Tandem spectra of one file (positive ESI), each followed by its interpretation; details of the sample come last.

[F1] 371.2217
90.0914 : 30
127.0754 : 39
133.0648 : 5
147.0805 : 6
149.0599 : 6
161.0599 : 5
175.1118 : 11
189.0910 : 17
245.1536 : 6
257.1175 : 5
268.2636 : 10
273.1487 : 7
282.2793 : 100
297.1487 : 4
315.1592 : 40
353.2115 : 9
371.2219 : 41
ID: Ion formula probably C23H31O4+. RT 9.9 min.

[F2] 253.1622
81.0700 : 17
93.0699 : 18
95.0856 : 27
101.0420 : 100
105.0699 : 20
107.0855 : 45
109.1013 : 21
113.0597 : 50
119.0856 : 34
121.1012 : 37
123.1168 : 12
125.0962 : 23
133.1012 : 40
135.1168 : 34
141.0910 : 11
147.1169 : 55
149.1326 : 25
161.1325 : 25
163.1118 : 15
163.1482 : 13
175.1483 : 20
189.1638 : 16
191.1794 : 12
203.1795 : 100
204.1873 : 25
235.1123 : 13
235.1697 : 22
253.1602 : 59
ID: Low-mass fragments fit 163.1482 C12H19+, 163.1118 C11H15O+, 161.1325 C12H17+, 149.1326 C11H17+, 147.1169 C11H15+, 135.1168 C10H15+, 133.1012 C10H13+, 125.0962 C8H13O+, 123.1168 C9H15+, 119.0856 C9H11+, 109.1013 C8H13+, 107.0855 C8H11+, 105.0699 C8H9+, 95.0856 C7H11+, 93.0699 C7H9+, 81.0700 C6H9+. Candidate ion formulas, none certain: C15H25OS+ (score 0.33, explains 90%). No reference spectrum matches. RT 9.8 min.

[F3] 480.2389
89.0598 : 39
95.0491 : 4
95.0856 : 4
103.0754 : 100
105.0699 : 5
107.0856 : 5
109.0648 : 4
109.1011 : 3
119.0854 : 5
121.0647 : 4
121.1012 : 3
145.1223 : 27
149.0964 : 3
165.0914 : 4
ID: Low-mass fragments fit 145.1223 C8H17O2+, 103.0754 C5H11O2+, 89.0598 C4H9O2+. Possible markers: 89.0598 (polyethylene glycol unit). Candidate ion formulas, none certain: C28H34NO6+ (score 0.26, explains 100%). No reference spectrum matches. RT 9.8 min.

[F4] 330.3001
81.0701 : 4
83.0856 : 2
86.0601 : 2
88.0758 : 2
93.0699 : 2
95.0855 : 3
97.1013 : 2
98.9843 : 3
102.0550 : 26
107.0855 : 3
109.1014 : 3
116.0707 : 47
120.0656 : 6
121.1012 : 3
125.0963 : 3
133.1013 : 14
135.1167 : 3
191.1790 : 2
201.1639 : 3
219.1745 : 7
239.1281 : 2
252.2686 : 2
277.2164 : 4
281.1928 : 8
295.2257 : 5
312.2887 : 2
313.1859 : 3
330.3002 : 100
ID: Tentatively CCCCCCCCCCCCCCCNC(C(=O)O)C(C)O or a related isomer (C19H39NO3, [M+H]+). Estimated probability 0.51. RT 9.8 min.
Chance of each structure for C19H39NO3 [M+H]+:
  CCCCCCCCCCCCCCCNC(C(=O)O)C(C)O 0.51
  other 0.49
Annotated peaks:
  81.0701 = C6H9+
  83.0856 = C6H11+
  86.0601 = C4H8NO+
  88.0758 = C4H10NO+
  93.0699 = C7H9+
  95.0855 = C7H11+
  97.1013 = C7H13+
  102.0550 = C4H8NO2+
  107.0855 = C8H11+
  109.1014 = C8H13+
  116.0707 = C5H10NO2+
  120.0656 = C4H10NO3+
  125.0963 = C8H13O+
  133.1013 = C10H13+
  135.1167 = C10H15+
  252.2686 = C17H34N+ (loss of C2H6O3)
  330.3002 = precursor

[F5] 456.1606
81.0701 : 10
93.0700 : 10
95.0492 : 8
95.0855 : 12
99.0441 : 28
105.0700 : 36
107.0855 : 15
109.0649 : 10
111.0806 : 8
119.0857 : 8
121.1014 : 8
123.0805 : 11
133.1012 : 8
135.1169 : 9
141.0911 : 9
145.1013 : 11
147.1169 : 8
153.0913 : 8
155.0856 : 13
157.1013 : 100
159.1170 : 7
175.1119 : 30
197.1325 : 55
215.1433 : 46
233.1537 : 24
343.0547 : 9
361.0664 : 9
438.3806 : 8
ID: Candidate ion formulas, none certain: C28H23FNO4+ (score 0.55, explains 100%); C19H26N3O10+ (score 0.11, explains 97%). Top candidate: [M+H]+ of C28H22FNO4. Assuming C28H23FNO4+: fragments: 197.1325 C15H17+, 175.1119 C12H15O+, 157.1013 C12H13+, 155.0856 C12H11+, 147.1169 C11H15+, 145.1013 C11H13+, 141.0911 C8H13O2+, 135.1169 C10H15+, 133.1012 C10H13+, 123.0805 C8H11O+, 119.0857 C9H11+, 111.0806 C7H11O+, 109.0649 C7H9O+, 107.0855 C8H11+, 105.0700 C8H9+, 99.0441 C5H7O2+, 95.0855 C7H11+, 95.0492 C6H7O+, 93.0700 C7H9+, 81.0701 C6H9+. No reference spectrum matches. RT 9.9 min.

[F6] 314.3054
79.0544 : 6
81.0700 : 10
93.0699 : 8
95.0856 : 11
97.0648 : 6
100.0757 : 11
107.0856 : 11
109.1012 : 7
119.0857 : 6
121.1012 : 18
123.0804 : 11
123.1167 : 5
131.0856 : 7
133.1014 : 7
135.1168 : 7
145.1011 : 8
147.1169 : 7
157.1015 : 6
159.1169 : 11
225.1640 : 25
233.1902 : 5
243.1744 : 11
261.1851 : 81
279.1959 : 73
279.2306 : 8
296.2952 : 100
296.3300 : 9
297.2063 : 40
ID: Ion C19H40NO2+, likely [M+H]+ of C19H39NO2; structure open. RT 9.8 min.

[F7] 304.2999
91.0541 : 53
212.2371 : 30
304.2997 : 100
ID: [M]+ of C21H38N: Benzododecinium, CCCCCCCCCCCC[N+](C)(C)Cc1ccccc1, or an isomer much like it. Likely class: Benzene and substituted derivatives. Estimated probability 0.97. RT 9.8 min.
Chance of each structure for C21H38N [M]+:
  Benzododecinium, CCCCCCCCCCCC[N+](C)(C)Cc1ccccc1 0.97
  other 0.03
Annotated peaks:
  91.0541 = C7H7+
  212.2371 = C14H30N+ (loss of C7H8)
  304.2997 = precursor

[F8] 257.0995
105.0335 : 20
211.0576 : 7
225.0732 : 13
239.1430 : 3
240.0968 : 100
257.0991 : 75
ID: Ion C16H17OS+, likely [M+H]+ of C16H16OS; structure open. Estimated probability 0.89. RT 9.8 min.
Chance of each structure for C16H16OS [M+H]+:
  3-ethyl-8-methyl-6H-benzo[c]thiochromene 5-oxide, CCc1ccc2c(c1)S(=O)Cc1cc(C)ccc1-2 0.04
  2,9,9-trimethylthioxanthene 10-oxide, Cc1ccc2c(c1)C(C)(C)c1ccccc1S2=O 0.03
  CCc1ccc2c(c1)S(=O)c1cc(CC)ccc1-2 (in silico) 0.03
  other 0.90
Annotated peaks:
  105.0335 = C7H5O+
  211.0576 = C14H11S+ (loss of C2H6O)
  225.0732 = C15H13S+ (loss of CH4O)
  240.0968 = C16H16S+•
  257.0991 = precursor

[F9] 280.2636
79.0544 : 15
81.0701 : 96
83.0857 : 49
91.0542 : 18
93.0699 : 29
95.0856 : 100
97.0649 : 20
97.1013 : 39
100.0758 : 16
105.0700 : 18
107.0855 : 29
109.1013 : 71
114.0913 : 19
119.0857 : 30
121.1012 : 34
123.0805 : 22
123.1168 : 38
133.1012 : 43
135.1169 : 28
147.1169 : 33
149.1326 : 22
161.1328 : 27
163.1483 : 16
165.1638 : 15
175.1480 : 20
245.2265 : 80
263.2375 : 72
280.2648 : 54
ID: Probably FA 18:2 amide, C18H33NO, as [M+H]+. Estimated probability 0.79. RT 9.9 min.
Annotated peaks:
  79.0544 = C6H7+
  81.0701 = C6H9+
  83.0857 = C6H11+
  91.0542 = C7H7+
  93.0699 = C7H9+
  95.0856 = C7H11+
  97.0649 = C6H9O+
  97.1013 = C7H13+
  100.0758 = C5H10NO+
  105.0700 = C8H9+
  107.0855 = C8H11+
  109.1013 = C8H13+
  114.0913 = C6H12NO+
  119.0857 = C9H11+
  123.0805 = C8H11O+
  123.1168 = C9H15+
  133.1012 = C10H13+
  135.1169 = C10H15+
  147.1169 = C11H15+
  149.1326 = C11H17+
  163.1483 = C12H19+
  165.1638 = C12H21+
  245.2265 = C18H29+ (loss of H2O + NH3)
  263.2375 = C18H31O+ (loss of NH3)
  280.2648 = precursor

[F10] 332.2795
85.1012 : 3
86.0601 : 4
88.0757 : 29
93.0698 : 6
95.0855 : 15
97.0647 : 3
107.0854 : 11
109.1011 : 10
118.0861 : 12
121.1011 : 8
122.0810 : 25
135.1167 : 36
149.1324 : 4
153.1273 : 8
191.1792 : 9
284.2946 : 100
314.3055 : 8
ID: Ion formula probably C18H38NO4+. Estimated probability 0.89. RT 9.7 min.
Annotated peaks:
  93.0698 = C7H9+
  95.0855 = C7H11+
  107.0854 = C8H11+
  109.1011 = C8H13+
  135.1167 = C10H15+
  149.1324 = C11H17+
  153.1273 = C10H17O+

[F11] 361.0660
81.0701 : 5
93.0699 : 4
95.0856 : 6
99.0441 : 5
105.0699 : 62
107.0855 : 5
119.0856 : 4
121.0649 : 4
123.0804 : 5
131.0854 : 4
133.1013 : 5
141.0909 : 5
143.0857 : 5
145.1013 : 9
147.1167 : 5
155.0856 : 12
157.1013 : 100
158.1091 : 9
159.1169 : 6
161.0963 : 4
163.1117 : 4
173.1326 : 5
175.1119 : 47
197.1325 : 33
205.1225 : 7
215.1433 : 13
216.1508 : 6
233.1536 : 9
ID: Low-mass fragments fit 159.1169 C12H15+, 157.1013 C12H13+, 155.0856 C12H11+, 147.1167 C11H15+, 145.1013 C11H13+, 143.0857 C11H11+, 141.0909 C8H13O2+, 133.1013 C10H13+, 123.0804 C8H11O+, 105.0699 C8H9+, 99.0441 C5H7O2+, 95.0856 C7H11+. Candidate ion formulas, none certain: C16H18BrN4O+ (score 0.15, explains 77%). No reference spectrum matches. RT 9.9 min.

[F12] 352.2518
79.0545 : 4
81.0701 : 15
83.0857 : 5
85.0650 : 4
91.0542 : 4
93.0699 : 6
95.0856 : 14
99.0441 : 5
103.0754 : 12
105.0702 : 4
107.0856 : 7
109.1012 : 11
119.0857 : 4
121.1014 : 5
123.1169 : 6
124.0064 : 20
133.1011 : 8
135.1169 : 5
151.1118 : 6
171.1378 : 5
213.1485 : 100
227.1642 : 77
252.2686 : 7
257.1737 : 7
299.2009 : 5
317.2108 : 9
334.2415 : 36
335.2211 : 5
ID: Ion C17H38NO4S+, likely [M+H]+ of C17H37NO4S; structure open. RT 9.9 min.

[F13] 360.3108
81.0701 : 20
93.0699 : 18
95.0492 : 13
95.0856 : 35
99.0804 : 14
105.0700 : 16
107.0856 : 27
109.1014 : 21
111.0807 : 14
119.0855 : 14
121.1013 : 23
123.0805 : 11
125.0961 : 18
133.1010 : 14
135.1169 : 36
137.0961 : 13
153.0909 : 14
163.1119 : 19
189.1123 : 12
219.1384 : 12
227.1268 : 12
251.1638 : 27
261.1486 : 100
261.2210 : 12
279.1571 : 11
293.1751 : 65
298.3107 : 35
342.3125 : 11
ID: Ion formula probably C20H42NO4+. This scan alone may not settle the call. Estimated probability 0.80. RT 9.8 min.
Annotated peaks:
  81.0701 = C6H9+
  93.0699 = C7H9+
  95.0492 = C6H7O+
  95.0856 = C7H11+
  99.0804 = C6H11O+
  105.0700 = C8H9+
  107.0856 = C8H11+
  109.1014 = C8H13+
  111.0807 = C7H11O+
  119.0855 = C9H11+
  123.0805 = C8H11O+
  125.0961 = C8H13O+
  133.1010 = C10H13+
  135.1169 = C10H15+
  137.0961 = C9H13O+
  153.0909 = C9H13O2+
  163.1119 = C11H15O+
  189.1123 = C9H17O4+
  261.2210 = C18H29O+ (loss of C2H13NO3)
  298.3107 = C19H40NO+ (loss of CH2O3)

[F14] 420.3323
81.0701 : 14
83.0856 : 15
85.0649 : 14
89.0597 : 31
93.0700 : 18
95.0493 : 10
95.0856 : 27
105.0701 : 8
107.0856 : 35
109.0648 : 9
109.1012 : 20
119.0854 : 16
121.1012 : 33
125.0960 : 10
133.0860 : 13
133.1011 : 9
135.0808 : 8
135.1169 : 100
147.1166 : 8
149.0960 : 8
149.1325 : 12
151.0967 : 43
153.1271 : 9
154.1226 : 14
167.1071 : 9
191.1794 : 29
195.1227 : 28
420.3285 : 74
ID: Candidate ion formulas, none certain: C22H46NO6+ (score 0.77, explains 100%). Assuming C22H46NO6+: fragment formulas: 195.1227 C8H19O5+, 191.1794 C14H23+, 167.1071 C10H15O2+, 154.1226 C9H16NO+, 153.1271 C10H17O+, 151.0967 C6H15O4+, 149.1325 C11H17+, 149.0960 C10H13O+, 147.1166 C11H15+, 135.1169 C10H15+, 135.0808 C9H11O+, 133.1011 C10H13+, 125.0960 C8H13O+, 119.0854 C9H11+, 109.1012 C8H13+, 109.0648 C7H9O+, 107.0856 C8H11+, 105.0701 C8H9+, 95.0856 C7H11+, 95.0493 C6H7O+, 93.0700 C7H9+, 85.0649 C5H9O+, 83.0856 C6H11+, 81.0701 C6H9+. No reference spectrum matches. RT 9.8 min.

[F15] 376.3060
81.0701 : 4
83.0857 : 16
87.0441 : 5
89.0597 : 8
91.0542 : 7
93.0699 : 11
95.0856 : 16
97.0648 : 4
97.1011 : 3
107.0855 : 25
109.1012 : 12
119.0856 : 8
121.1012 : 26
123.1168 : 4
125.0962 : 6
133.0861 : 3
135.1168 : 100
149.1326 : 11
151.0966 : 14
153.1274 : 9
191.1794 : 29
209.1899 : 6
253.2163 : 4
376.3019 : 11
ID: Ion C20H42NO5+, likely [M+NH4]+ of C20H38O5; structure open. Estimated probability 0.89. RT 9.8 min.
Annotated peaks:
  81.0701 = C6H9+
  83.0857 = C6H11+
  87.0441 = C4H7O2+
  91.0542 = C7H7+
  93.0699 = C7H9+
  95.0856 = C7H11+
  107.0855 = C8H11+
  109.1012 = C8H13+
  119.0856 = C9H11+
  125.0962 = C8H13O+
  135.1168 = C10H15+
  149.1326 = C11H17+
  151.0966 = C6H15O4+
  153.1274 = C10H17O+
  191.1794 = C14H23+
  376.3019 = precursor

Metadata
Source given for the study: environmental samples
Acquired on: Q Exactive
Study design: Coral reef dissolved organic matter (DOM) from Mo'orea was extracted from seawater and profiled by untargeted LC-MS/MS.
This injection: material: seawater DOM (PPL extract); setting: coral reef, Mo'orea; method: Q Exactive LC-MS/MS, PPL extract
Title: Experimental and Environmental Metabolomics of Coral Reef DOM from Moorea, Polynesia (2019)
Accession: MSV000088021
